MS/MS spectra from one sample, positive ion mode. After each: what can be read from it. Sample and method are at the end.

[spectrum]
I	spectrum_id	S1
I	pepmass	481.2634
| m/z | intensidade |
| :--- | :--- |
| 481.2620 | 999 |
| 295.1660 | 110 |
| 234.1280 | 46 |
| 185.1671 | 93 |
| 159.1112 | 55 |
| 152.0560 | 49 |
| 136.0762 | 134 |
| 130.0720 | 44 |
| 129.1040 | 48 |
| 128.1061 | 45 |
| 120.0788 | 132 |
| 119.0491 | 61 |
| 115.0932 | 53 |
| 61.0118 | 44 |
Fragments with one fitting formula: 136.0762 C8H10NO+. Commonly read as 136.0762 (tyrosine immonium), though other structures fit. Formula: undetermined. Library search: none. tR 2.7 min.

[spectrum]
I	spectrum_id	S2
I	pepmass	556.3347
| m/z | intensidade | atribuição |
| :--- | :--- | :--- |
| 344.1823 | 164 | C15H26N3O6+ |
| 273.1842 | 62 | C18H25O2+ |
| 233.1003 | 71 |  |
| 232.1025 | 178 |  |
| 231.0969 | 999 | C9H15N2O5+ |
| 214.1627 | 130 |  |
| 213.1587 | 488 |  |
| 186.1689 | 67 |  |
| 185.1634 | 232 |  |
| 173.1293 | 66 | C8H17N2O2+ |
| 128.1066 | 66 | C7H14NO+ |
| 87.0998 | 75 |  |
| 86.0972 | 195 | C5H12N+ |
| 70.0658 | 140 | C4H8N+ |
C26H46N5O8+; most likely C26H45N5O8 as [M+H]+. No structure assigned. Class: Polypeptides. tR 2.8 min.

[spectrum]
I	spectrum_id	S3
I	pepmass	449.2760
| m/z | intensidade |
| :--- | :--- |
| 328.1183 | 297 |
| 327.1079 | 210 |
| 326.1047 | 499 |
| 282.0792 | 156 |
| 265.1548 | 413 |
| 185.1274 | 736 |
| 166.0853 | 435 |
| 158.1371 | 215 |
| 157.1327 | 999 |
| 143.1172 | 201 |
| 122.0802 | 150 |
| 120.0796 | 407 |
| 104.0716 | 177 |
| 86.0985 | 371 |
Ion formula probably C23H37N4O5+. tR 3.1 min.

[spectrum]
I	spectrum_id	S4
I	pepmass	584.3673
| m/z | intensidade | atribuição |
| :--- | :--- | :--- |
| 584.3668 | 266 | precursor |
| 539.2399 | 86 |  |
| 471.2809 | 198 | C22H39N4O7+ |
| 437.3181 | 123 |  |
| 325.2357 | 122 | C17H31N3O3+• |
| 324.2286 | 436 | C17H30N3O3+ |
| 261.1460 | 180 | C14H19N3O2+• |
| 231.0952 | 92 |  |
| 211.1439 | 999 | C11H19N2O2+ |
| 183.1484 | 725 | C10H19N2O+ |
| 148.0694 | 82 |  |
| 136.0748 | 102 | C8H10NO+ |
| 86.0974 | 341 | C5H12N+ |
| 70.0657 | 126 | C4H8N+ |
Ion formula probably C28H50N5O8+. This scan alone may not settle the call. tR 3.1 min.

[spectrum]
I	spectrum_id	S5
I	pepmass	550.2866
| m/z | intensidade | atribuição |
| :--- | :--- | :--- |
| 448.1851 | 188 |  |
| 319.1700 | 161 |  |
| 279.1714 | 709 | C15H23N2O3+ |
| 272.1271 | 426 |  |
| 244.1307 | 290 |  |
| 227.1755 | 159 | C12H23N2O2+ |
| 226.1169 | 133 |  |
| 219.1489 | 125 | C13H19N2O+ |
| 173.0542 | 129 |  |
| 121.0849 | 171 |  |
| 120.0813 | 999 | C8H10N+ |
| 112.0506 | 133 | C4H6N3O+ |
| 104.0587 | 149 |  |
| 72.0827 | 381 |  |
C26H40N5O8+; most likely C26H39N5O8 as [M+H]+. No structure assigned. This scan alone may not settle the call. tR 3.1 min.

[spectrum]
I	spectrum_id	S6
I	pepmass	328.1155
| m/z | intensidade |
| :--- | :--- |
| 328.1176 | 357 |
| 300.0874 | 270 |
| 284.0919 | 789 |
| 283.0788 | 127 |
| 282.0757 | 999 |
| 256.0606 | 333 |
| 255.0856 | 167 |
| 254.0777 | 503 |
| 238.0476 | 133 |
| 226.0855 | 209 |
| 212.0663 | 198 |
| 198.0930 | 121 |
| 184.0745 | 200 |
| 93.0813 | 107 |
Formula: undetermined. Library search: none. tR 3.7 min.

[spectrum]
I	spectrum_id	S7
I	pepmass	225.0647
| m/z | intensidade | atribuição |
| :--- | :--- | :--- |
| 225.0672 | 32 | precursor |
| 208.0578 | 89 |  |
| 207.0544 | 618 | C13H7N2O+ |
| 198.0878 | 25 |  |
| 197.0680 | 42 |  |
| 180.0621 | 157 |  |
| 179.0603 | 999 | C12H7N2+ |
| 171.0577 | 26 |  |
| 162.0518 | 43 |  |
| 155.0740 | 30 |  |
| 152.0489 | 44 | C11H6N+ |
| 145.0057 | 25 |  |
| 130.0382 | 28 |  |
| 126.0253 | 33 |  |
[M+H]+ of C13H8N2O2, probably phenazine-1-carboxylic acid, O=C(O)c1cccc2nc3ccccc3nc12. This scan alone may not settle the call. tR 4.3 min.
Candidates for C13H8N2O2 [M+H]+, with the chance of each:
phenazine-1-carboxylic acid, O=C(O)c1cccc2nc3ccccc3nc12 0.87
something else 0.13

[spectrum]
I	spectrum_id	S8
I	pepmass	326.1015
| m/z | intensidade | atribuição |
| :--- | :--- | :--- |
| 326.1024 | 110 | precursor |
| 300.0867 | 53 | C16H14NO5+ |
| 299.0739 | 24 |  |
| 298.0707 | 110 | C16H12NO5+ |
| 284.0912 | 49 | C16H14NO4+ |
| 283.0781 | 92 |  |
| 282.0759 | 999 | C16H12NO4+ |
| 280.0622 | 94 |  |
| 254.0806 | 89 | C15H12NO3+ |
| 226.0502 | 44 | C13H8NO3+ |
| 198.0948 | 56 |  |
| 131.0926 | 21 |  |
Ion formula probably C18H16NO5+. tR 4.3 min.

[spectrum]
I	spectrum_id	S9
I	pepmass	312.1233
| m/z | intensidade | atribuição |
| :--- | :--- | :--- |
| 268.2633 | 50 |  |
| 268.0879 | 46 |  |
| 267.0861 | 284 |  |
| 266.0813 | 999 | C16H12NO3+ |
| 237.1169 | 54 |  |
| 211.0964 | 73 |  |
| 210.0883 | 241 | C11H14O4+• |
| 209.1166 | 100 |  |
| 209.0841 | 54 |  |
| 191.1040 | 50 |  |
| 159.0278 | 46 |  |
| 153.0538 | 46 | C8H9O3+ |
| 135.0461 | 53 |  |
| 123.0790 | 66 |  |
C18H18NO4+; most likely C18H17NO4 as [M+H]+. No structure assigned. tR 5.3 min.

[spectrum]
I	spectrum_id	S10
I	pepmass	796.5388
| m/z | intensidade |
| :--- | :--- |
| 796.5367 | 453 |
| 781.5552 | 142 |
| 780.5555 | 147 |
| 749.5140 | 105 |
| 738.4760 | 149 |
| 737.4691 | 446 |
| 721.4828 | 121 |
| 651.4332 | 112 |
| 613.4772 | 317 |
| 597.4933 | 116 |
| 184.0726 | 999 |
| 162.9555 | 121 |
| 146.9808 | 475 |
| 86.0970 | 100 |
Mass differences fit C3H9N to 737.4691. Fragments with one fitting formula: 86.0970 C5H12N+. Formula: undetermined. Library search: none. tR 9.8 min.

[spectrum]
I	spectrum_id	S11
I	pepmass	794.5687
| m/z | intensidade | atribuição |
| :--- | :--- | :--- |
| 794.5740 | 169 | precursor |
| 782.5683 | 146 |  |
| 781.5566 | 211 |  |
| 780.5501 | 473 | C44H79NO8P+ |
| 749.5122 | 205 | C43H74O8P+ |
| 737.4678 | 319 |  |
| 721.4781 | 181 | C41H70O8P+ |
| 651.5359 | 135 |  |
| 613.4817 | 235 |  |
| 597.4864 | 262 |  |
| 184.0736 | 999 |  |
| 162.9548 | 439 |  |
| 146.9822 | 783 |  |
| 86.0978 | 256 |  |
C45H81NO8P+; most likely C45H80NO8P as [M+H]+. No structure assigned. Class: Glycerophospholipids. tR 9.9 min.

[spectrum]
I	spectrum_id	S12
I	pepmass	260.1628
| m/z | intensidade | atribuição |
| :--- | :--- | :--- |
| 260.1643 | 999 | precursor |
| 181.0768 | 54 |  |
| 176.0660 | 37 |  |
| 175.0634 | 480 | C10H9NO2+• |
| 146.0804 | 49 |  |
Ion formula probably C16H22NO2+. This scan alone may not settle the call. tR 10.2 min.
Candidates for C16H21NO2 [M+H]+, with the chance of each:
2-heptyl-3-hydroxy-4(1H)-Quinolone, CCCCCCCc1nc2ccccc2c(O)c1O 0.45
something else 0.55

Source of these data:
Acquired on: impact
Setting: static 24-well plate, 37 C
Time: 72 h
Medium: Soothill artificial sputum medium
Run type: medium control
Title: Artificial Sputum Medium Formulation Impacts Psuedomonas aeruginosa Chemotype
